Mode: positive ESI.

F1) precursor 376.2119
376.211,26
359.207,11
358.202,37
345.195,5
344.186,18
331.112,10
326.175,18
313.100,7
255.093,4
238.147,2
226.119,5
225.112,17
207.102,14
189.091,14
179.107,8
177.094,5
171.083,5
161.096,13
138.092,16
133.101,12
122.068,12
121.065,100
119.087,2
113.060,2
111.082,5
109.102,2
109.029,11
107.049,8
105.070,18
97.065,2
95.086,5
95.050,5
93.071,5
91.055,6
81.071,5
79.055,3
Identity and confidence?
Best ion formula, uncertain: C21H30NO5+. This spectrum alone may not be enough to confirm it. (p = 0.67). It comes off at 4.0 min.
Peaks: m/z 81.071 C6H9+; m/z 91.055 C7H7+; m/z 93.071 C7H9+; m/z 95.050 C6H7O+; m/z 95.086 C7H11+; m/z 105.070 C8H9+; m/z 107.049 C7H7O+; m/z 109.029 C6H5O2+; m/z 121.065 C8H9O+; m/z 133.101 C10H13+; m/z 138.092 C8H12NO+; m/z 161.096 C11H13O+; m/z 179.107 C11H15O2+ (loss of C10H15NO3); m/z 189.091 C12H13O2+ (loss of C9H17NO3); m/z 207.102 C12H15O3+ (loss of C9H15NO2); m/z 225.112 C12H17O4+ (loss of C9H13NO); m/z 326.175 C20H24NO3+ (loss of CH6O2); m/z 344.186 C20H26NO4+ (loss of CH4O); m/z 358.202 C21H28NO4+ (loss of H2O); m/z 376.211 precursor
Candidates for C21H29NO5 [M+H]+, with the chance of each: CCC1C2C(CCCN3C(C4CCC(=O)O4)CCC23)OC12C=C(C)C(=O)O2 (0.17); something else (0.83)

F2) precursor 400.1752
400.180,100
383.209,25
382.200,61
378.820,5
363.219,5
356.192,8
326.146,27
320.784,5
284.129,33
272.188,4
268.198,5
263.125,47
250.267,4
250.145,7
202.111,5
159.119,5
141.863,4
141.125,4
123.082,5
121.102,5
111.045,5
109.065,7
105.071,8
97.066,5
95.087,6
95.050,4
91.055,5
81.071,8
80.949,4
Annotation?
Low-mass fragments fit 109.065 C7H9O+, 105.071 C8H9+, 97.066 C6H9O+, 95.050 C6H7O+, 91.055 C7H7+, 81.071 C6H9+. It comes off at 4.1 min.

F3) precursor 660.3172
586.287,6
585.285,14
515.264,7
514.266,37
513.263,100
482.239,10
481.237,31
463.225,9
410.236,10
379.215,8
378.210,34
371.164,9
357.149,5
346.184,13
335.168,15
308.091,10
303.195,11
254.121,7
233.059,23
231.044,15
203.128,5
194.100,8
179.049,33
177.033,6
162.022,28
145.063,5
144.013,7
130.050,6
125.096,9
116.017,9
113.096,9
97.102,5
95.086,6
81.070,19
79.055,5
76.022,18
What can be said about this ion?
Precursor loses C2H5NO2 to 585.285. Low-mass fragments fit 130.050 C5H8NO3+, 95.086 C7H11+, 81.070 C6H9+, 79.055 C6H7+. It comes off at 4.0 min.

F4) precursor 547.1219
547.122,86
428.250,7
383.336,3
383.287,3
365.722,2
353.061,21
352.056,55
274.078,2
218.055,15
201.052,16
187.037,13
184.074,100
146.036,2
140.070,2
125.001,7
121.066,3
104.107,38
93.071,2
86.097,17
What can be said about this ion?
Low-mass fragments fit 104.107 C5H14NO+, 86.097 C5H12N+. Often a marker: 104.107 (choline); isomers are possible. It comes off at 4.0 min.

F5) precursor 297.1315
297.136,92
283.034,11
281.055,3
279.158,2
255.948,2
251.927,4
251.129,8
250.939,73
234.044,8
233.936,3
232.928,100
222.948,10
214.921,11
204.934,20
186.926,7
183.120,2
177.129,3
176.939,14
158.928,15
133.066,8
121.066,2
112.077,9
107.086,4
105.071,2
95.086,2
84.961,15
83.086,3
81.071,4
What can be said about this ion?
Reads as inorganic or metal-containing ion. This scan alone may not settle the call. (p = 0.78). It comes off at 4.1 min.

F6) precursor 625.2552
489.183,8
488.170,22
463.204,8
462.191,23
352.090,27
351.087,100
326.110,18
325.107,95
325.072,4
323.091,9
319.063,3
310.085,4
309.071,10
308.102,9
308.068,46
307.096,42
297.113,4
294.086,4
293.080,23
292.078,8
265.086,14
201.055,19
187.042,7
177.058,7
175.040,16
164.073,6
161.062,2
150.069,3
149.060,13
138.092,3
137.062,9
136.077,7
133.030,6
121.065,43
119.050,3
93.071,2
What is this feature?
[M+H]+ of C36H36N2O8; probably Grossamide or its isomer, COc1cc(C2Oc3c(OC)cc(C=CC(=O)NCCc4ccc(O)cc4)cc3C2C(=O)NCCc2ccc(O)cc2)ccc1O or a near isomer. (p = 0.84). It comes off at 4.0 min.
Peaks: m/z 121.065 C8H9O+; m/z 149.060 C9H9O2+; m/z 175.040 C10H7O3+; m/z 201.055 C12H9O3+; m/z 265.086 C17H13O3+; m/z 293.080 C18H13O4+; m/z 297.113 C18H17O4+; m/z 307.096 C19H15O4+; m/z 308.068 C18H12O5+•; m/z 310.085 C21H12NO2+; m/z 323.091 C19H15O5+; m/z 325.107 C19H17O5+; m/z 351.087 C20H15O6+; m/z 462.191 C27H28NO6+ (loss of C9H9NO2); m/z 488.170 C28H26NO7+ (loss of C8H11NO); m/z 489.183 C31H25N2O4+ (loss of C5H12O4)
Candidates for C36H36N2O8 [M+H]+, with the chance of each: Grossamide or its isomer, COc1cc(C2Oc3c(OC)cc(C=CC(=O)NCCc4ccc(O)cc4)cc3C2C(=O)NCCc2ccc(O)cc2)ccc1O (0.36); COc1cc(C=C(C(=O)NCCc2ccc(O)cc2)C(=Cc2ccc(O)c(OC)c2)C(=O)NCCc2ccc(O)cc2)ccc1O (0.05); COc1cc(O)cc(C2Oc3c(OC)cc(C=CC(=O)NCCc4ccc(O)cc4)cc3C2C(=O)NCCc2ccc(O)cc2)c1 (0.03); something else (0.56)

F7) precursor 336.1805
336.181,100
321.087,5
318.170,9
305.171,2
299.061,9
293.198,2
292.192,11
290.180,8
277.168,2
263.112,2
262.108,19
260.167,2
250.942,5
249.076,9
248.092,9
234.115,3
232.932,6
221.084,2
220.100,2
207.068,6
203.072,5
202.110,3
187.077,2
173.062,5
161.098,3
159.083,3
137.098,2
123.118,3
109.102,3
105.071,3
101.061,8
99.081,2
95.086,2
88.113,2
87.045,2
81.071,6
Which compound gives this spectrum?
Likely formula C18H25NO5 ([M+H]+, ion C18H26NO5+). (p = 0.79). It comes off at 4.0 min.
Peaks: m/z 81.071 C6H9+; m/z 87.045 C4H7O2+; m/z 88.113 C5H14N+; m/z 95.086 C7H11+; m/z 99.081 C6H11O+; m/z 105.071 C8H9+; m/z 109.102 C8H13+; m/z 123.118 C9H15+; m/z 203.072 C15H9N+•; m/z 221.084 C15H11NO+•; m/z 248.092 C13H14NO4+ (loss of C5H12O); m/z 249.076 C13H13O5+ (loss of C5H13N); m/z 262.108 C14H16NO4+ (loss of C4H10O); m/z 292.192 C17H26NO3+ (loss of CO2); m/z 318.170 C18H24NO4+ (loss of H2O); m/z 336.181 precursor

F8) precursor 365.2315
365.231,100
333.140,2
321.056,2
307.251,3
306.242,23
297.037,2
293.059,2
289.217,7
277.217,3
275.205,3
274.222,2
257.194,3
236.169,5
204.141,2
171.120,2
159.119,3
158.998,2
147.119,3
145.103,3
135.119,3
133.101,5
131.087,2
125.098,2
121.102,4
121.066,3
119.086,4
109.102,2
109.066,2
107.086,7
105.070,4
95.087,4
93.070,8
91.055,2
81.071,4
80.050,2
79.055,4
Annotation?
Best ion formula, uncertain: C21H33O5+. This scan alone may not settle the call. (p = 0.81). It comes off at 4.0 min.
Peaks: m/z 79.055 C6H7+; m/z 81.071 C6H9+; m/z 91.055 C7H7+; m/z 93.070 C7H9+; m/z 95.087 C7H11+; m/z 105.070 C8H9+; m/z 107.086 C8H11+; m/z 109.102 C8H13+; m/z 119.086 C9H11+; m/z 133.101 C10H13+; m/z 277.217 C18H29O2+ (loss of C3H4O3); m/z 289.217 C19H29O2+ (loss of C2H4O3); m/z 365.231 precursor

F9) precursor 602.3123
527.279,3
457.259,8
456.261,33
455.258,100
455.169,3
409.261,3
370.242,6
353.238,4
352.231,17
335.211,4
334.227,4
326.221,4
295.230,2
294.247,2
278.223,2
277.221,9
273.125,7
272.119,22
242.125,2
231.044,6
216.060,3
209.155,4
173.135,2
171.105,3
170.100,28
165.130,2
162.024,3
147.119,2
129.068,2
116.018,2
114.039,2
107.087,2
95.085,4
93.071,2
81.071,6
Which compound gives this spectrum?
Best ion formula, uncertain: C28H48N3O9S+. Another ion of the same compound would help confirm this. (p = 0.63). It comes off at 4.0 min.
Peaks: m/z 81.071 C6H9+; m/z 95.085 C7H11+; m/z 170.100 C9H16NS+; m/z 272.119 C18H14N3+; m/z 277.221 C15H33O2S+; m/z 352.231 C20H34NO2S+; m/z 370.242 C20H36NO3S+; m/z 455.258 C23H39N2O5S+ (loss of C5H9NO4)

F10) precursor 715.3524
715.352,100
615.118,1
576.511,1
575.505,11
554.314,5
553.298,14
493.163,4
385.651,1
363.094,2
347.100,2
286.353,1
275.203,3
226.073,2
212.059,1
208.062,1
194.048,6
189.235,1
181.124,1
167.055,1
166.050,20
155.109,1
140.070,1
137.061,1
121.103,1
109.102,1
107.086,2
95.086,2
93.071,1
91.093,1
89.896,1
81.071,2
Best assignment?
Best ion formula, uncertain: C33H56NaO15+. This scan alone may not settle the call. It comes off at 4.1 min.

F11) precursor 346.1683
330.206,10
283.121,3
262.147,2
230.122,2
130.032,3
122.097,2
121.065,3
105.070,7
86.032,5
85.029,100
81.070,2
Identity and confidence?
Low-mass fragments fit 105.070 C8H9+, 85.029 C4H5O2+. Ranked ion formulas (unconfirmed): C16H28NO5S+, score 0.39. It comes off at 4.0 min.

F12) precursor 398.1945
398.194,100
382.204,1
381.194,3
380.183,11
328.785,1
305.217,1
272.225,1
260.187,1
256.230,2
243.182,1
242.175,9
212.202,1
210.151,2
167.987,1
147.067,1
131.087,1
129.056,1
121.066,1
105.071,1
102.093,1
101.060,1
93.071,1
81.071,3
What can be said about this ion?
Precursor loses H2O to 380.183. Low-mass fragments fit 121.066 C8H9O+, 105.071 C8H9+, 101.060 C5H9O2+, 93.071 C7H9+, 81.071 C6H9+. It comes off at 4.0 min.

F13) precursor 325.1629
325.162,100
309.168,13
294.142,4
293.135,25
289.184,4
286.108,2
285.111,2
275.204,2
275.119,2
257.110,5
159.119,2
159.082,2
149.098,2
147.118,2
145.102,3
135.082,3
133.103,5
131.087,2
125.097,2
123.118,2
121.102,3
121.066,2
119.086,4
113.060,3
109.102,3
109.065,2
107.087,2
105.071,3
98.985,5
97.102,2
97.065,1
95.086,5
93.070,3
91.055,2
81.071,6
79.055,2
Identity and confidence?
Best ion formula, uncertain: C15H26NaO6+. This spectrum alone may not be enough to confirm it. (p = 0.63). It comes off at 4.0 min.
Peaks: m/z 79.055 C6H7+; m/z 81.071 C6H9+; m/z 91.055 C7H7+; m/z 93.070 C7H9+; m/z 95.086 C7H11+; m/z 97.065 C6H9O+; m/z 97.102 C7H13+; m/z 105.071 C8H9+; m/z 107.087 C8H11+; m/z 109.065 C7H9O+; m/z 109.102 C8H13+; m/z 113.060 C6H9O2+; m/z 119.086 C9H11+; m/z 121.066 C8H9O+; m/z 123.118 C9H15+; m/z 125.097 C8H13O+; m/z 135.082 C9H11O+ (loss of C6H15NaO5); m/z 145.102 C11H13+ (loss of C4H13NaO6); m/z 159.082 C11H11O+ (loss of C4H15NaO5); m/z 293.135 C14H22NaO5+ (loss of CH4O); m/z 325.162 precursor

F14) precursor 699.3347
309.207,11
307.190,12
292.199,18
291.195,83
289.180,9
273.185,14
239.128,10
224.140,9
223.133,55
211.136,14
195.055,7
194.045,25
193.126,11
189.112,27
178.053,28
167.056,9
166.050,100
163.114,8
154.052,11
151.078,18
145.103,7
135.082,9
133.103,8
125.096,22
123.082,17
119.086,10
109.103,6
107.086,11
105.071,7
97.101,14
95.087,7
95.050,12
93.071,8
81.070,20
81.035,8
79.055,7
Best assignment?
Low-mass fragments fit 119.086 C9H11+, 107.086 C8H11+, 97.101 C7H13+, 81.070 C6H9+, 79.055 C6H7+. It comes off at 4.0 min.

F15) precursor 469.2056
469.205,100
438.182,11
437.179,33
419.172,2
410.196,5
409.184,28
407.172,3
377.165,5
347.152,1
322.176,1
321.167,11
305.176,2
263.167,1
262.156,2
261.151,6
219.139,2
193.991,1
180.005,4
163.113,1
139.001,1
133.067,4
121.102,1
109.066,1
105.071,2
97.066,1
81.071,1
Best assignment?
Precursor loses CH4O to 437.179, C2H4O2 to 409.184. Low-mass fragments fit 105.071 C8H9+. It comes off at 4.0 min.

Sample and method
Species: Zea mays with Bacillus subtilis
Instrument: Q-Exactive
Preparation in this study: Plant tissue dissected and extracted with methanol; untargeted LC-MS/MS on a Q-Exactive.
Material: corn plant tissue
Treatment: Bacillus subtilis inoculation
Extract: methanol
Dataset: Corn-Bacillus Interaction V
Repository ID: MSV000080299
